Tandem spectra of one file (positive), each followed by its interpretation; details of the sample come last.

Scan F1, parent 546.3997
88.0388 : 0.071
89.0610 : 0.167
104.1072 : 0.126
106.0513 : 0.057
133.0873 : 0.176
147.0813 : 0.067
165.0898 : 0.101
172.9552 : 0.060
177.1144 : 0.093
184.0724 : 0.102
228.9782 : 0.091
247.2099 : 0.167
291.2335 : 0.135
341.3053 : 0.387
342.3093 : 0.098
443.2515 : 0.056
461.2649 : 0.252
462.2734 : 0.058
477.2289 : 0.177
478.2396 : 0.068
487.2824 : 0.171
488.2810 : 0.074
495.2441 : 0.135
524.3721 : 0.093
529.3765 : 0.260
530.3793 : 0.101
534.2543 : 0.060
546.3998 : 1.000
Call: Tentative composition C29H56NO8+. It comes off at 538 s.

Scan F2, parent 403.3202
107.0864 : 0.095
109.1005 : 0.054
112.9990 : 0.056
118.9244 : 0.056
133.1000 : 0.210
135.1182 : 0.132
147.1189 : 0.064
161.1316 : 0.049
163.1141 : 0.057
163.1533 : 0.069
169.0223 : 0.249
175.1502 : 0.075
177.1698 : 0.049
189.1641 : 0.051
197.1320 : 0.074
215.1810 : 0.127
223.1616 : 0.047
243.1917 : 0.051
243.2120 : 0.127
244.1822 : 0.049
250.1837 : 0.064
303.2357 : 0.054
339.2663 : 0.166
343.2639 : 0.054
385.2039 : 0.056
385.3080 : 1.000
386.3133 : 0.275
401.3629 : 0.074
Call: Tentative composition C26H43O3+. It comes off at 549 s.

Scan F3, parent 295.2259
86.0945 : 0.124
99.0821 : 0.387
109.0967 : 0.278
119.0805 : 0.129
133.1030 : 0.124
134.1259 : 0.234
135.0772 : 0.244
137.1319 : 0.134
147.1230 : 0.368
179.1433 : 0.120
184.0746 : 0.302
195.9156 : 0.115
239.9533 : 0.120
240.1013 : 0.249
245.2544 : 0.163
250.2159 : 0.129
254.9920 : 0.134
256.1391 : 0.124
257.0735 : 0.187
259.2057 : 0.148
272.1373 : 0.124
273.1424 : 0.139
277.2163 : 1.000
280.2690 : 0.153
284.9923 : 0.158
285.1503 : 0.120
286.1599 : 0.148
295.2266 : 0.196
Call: Neutral losses: H2O to 277.2163, 2 H2O to 259.2057. It comes off at 440 s.

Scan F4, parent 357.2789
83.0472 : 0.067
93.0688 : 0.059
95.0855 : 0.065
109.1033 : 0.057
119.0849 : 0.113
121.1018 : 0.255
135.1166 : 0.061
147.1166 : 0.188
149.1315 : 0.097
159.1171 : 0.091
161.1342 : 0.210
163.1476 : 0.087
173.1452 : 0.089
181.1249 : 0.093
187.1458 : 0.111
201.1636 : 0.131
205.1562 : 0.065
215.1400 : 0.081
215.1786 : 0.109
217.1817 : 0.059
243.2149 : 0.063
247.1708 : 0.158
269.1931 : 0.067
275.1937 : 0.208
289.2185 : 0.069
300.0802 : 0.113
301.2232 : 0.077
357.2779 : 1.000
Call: Ion formula C24H37O2+; adduct and structure open. It comes off at 443 s.

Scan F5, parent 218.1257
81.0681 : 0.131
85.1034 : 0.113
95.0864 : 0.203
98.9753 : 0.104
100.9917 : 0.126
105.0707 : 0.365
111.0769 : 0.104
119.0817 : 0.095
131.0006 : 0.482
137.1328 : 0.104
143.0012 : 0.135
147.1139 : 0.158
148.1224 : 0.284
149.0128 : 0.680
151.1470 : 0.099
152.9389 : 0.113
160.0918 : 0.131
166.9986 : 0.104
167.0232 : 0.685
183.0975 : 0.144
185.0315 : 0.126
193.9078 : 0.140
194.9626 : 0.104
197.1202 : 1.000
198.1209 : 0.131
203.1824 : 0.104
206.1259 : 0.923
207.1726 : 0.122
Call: Low-mass fragments fit 119.0817 C4H11N2O2+, 105.0707 C8H9+. It comes off at 575 s.

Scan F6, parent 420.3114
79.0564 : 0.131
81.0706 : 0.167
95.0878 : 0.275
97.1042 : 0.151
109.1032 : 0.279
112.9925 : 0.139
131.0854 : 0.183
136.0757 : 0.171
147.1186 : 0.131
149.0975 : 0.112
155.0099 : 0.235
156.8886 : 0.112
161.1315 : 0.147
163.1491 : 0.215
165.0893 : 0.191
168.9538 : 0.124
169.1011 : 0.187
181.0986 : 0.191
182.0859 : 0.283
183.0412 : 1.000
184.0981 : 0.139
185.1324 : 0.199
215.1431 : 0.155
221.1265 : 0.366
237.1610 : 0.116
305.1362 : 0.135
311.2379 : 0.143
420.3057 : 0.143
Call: Tentative composition C25H42NO4+. Some main peaks are unassigned, so the spectrum may be mixed. It comes off at 571 s.

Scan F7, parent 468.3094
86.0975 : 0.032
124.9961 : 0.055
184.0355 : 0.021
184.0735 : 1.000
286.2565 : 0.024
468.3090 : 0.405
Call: Ion formula C22H47NO7P+; adduct and structure open. Class: Glycerophospholipids. A better scan would help confirm this. (p = 0.97). It comes off at 440 s.
Fragment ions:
184.0735 = C5H15NO4P+
468.3090 = precursor

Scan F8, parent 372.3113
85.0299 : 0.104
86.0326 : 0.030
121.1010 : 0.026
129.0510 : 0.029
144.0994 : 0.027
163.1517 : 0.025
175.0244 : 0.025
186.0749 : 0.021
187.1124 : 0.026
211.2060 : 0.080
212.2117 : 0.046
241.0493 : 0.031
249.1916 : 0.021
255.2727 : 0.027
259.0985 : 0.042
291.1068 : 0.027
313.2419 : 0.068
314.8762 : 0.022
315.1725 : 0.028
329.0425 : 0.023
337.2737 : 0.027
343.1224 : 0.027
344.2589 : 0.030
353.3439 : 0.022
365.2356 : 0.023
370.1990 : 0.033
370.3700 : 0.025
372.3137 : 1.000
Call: Tentative composition C21H42NO4+. It comes off at 466 s.

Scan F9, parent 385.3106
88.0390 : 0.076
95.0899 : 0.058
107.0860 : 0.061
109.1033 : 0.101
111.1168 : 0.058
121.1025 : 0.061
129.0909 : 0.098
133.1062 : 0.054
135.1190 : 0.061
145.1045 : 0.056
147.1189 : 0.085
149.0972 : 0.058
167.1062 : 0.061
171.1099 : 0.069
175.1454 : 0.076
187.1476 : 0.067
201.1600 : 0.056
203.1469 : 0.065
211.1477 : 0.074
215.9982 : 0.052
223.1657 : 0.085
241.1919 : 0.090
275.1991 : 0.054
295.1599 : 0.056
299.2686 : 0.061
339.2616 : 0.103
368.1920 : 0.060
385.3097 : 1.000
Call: Tentative composition C26H41O2+. It comes off at 549 s.

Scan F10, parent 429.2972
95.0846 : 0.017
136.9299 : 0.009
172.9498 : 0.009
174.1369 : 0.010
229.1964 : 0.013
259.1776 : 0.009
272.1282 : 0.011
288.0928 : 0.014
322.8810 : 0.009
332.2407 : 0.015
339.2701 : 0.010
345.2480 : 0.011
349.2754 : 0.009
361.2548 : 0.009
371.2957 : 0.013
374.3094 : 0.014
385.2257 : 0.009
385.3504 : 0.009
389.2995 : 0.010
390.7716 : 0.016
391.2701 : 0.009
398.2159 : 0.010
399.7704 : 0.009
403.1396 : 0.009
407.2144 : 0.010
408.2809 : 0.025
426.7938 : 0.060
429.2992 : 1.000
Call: Ion formula C25H42NaO4+; adduct and structure open. Another ion of the same compound would help confirm this. It comes off at 522 s.

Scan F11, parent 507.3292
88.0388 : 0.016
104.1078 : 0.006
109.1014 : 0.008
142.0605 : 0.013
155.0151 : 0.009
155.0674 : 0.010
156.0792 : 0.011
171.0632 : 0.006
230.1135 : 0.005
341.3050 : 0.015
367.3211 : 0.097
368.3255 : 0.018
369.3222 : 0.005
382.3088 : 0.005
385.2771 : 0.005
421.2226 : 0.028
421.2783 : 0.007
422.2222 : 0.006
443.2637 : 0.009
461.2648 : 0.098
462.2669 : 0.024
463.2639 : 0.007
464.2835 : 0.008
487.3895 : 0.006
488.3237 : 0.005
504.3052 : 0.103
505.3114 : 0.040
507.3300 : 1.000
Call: Low-mass fragments fit 109.1014 C8H13+, 104.1078 C5H14NO+. It comes off at 538 s.

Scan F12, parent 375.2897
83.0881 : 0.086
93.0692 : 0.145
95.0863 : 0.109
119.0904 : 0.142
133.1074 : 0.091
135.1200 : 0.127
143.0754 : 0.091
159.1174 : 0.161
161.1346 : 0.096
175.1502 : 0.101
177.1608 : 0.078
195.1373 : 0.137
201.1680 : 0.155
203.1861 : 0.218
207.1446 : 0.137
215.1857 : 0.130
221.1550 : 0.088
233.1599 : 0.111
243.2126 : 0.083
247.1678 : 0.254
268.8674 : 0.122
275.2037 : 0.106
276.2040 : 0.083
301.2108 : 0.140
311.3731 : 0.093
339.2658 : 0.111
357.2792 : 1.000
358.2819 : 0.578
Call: Ion formula C24H39O3+; adduct and structure open. Some main peaks are unassigned, so the spectrum may be mixed. It comes off at 445 s.

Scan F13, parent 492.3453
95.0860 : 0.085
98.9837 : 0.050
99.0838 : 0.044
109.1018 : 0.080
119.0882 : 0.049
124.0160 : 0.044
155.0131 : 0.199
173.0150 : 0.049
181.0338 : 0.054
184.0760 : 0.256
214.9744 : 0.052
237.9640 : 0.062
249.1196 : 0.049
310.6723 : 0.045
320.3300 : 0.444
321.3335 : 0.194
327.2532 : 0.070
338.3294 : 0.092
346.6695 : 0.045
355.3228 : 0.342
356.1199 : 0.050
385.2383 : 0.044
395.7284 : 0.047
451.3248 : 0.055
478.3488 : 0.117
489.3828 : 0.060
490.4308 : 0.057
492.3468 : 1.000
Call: Tentative composition C25H51NO6P+. A better scan would help confirm this. It comes off at 561 s.

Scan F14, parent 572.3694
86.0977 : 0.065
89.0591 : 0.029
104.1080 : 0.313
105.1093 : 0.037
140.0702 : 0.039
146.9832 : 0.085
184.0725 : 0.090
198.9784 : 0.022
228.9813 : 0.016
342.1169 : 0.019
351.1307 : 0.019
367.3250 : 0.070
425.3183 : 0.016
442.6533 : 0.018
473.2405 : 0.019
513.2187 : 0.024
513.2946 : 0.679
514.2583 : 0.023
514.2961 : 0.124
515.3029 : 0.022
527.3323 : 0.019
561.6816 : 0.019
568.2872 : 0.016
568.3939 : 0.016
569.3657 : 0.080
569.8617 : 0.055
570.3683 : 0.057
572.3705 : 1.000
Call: Ion formula C28H56NNaO7P+; adduct and structure open. A better scan would help confirm this. It comes off at 552 s.

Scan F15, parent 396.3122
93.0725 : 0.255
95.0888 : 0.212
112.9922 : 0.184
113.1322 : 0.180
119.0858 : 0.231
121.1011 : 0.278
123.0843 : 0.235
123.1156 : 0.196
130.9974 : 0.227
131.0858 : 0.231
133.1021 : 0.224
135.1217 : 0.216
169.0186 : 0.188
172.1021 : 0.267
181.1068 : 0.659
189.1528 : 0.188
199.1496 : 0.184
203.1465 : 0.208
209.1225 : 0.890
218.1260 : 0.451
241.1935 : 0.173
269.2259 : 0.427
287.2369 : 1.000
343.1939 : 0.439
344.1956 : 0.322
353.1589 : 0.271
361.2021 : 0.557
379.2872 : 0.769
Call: Neutral losses: NH3 to 379.2872. Low-mass fragments fit 133.1021 C10H13+, 131.0858 C10H11+, 121.1011 C9H13+, 119.0858 C9H11+, 113.1322 C8H17+. It comes off at 574 s.

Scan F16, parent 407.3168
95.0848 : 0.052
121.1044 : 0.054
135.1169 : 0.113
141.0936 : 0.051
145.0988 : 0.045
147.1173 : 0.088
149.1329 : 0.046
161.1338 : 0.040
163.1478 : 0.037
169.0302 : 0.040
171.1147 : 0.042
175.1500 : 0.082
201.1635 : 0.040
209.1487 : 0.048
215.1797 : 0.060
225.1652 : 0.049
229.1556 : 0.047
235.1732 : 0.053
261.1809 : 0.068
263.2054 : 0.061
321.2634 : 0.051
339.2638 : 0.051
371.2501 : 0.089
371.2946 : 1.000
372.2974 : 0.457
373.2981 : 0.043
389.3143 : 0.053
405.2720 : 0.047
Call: C25H43O4+; most likely C25H42O4 as [M+H]+. No structure assigned. Class: Steroids and steroid derivatives. (p = 0.82). It comes off at 523 s.
Candidates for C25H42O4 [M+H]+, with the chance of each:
19% COC(=O)CCC(C)C1CCC2C3C(O)CC4CC(O)CCC4(C)C3CCC12C
18% Methyl Deoxycholate, COC(=O)CCC(C)C1CCC2C3CCC4CC(O)CCC4(C)C3CC(O)C12C
8% CC(CC(C)C1CCC2C3C(O)CC4CC(O)CCC4(C)C3CCC12C)C(=O)O
6% COC(=O)CCC(C)C1CCC2C3CC(O)C4CC(O)CCC4(C)C3CCC12C
4% COC(=O)CCC(C)C1CCC2C3CCC4CC(O)CC(O)C4(C)C3CCC12C
45% none of these
Fragment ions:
95.0848 = C7H11+
135.1169 = C10H15+
147.1173 = C11H15+
149.1329 = C11H17+
161.1338 = C12H17+
201.1635 = C15H21+
215.1797 = C16H23+ loss of C9H20O4
371.2946 = C25H39O2+ loss of 2 H2O

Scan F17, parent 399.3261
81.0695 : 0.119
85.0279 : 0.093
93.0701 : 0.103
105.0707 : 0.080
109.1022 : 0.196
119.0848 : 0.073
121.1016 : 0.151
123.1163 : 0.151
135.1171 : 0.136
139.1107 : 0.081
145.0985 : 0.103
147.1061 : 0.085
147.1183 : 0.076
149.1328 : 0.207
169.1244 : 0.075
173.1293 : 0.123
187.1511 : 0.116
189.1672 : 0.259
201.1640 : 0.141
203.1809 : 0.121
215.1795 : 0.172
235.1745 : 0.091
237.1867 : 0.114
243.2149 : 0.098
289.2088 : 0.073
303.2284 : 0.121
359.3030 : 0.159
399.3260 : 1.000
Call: Ion formula C27H43O2+; adduct and structure open. It comes off at 521 s.

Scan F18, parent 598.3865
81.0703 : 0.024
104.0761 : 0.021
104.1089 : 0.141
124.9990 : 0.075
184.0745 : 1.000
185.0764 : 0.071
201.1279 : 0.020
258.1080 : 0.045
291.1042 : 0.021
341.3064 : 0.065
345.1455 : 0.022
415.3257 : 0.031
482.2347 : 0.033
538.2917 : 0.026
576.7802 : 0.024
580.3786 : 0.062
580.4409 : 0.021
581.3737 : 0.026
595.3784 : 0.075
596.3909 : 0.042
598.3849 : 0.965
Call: C32H57NO7P+; most likely C32H56NO7P as [M+H]+. No structure assigned. Class: Glycerophospholipids. A better scan would help confirm this. (p = 0.89). It comes off at 529 s.
Fragment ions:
184.0745 = C5H15NO4P+
341.3064 = C21H41O3+
580.3786 = C32H55NO6P+ loss of H2O
598.3849 = precursor

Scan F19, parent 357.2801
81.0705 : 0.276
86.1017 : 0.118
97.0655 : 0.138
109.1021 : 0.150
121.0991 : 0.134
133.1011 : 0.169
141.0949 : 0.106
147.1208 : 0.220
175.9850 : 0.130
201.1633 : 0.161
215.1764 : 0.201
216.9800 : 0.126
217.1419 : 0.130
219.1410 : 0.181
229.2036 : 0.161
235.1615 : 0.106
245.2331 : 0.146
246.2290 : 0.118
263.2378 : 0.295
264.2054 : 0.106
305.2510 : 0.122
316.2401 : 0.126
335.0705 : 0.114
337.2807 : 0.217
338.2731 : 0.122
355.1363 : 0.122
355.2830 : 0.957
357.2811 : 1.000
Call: Low-mass fragments fit 133.1011 C10H13+, 109.1021 C8H13+, 97.0655 C6H9O+, 81.0705 C6H9+. It comes off at 568 s.

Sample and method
Organism: Mus musculus
MS platform: Bruker impact HD (Q-TOF)
Preparation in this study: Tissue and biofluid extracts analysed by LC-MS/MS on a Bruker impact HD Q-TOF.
Material: colon
Time: embryonic day 17.5
Treatment: saline (vehicle control)
Project: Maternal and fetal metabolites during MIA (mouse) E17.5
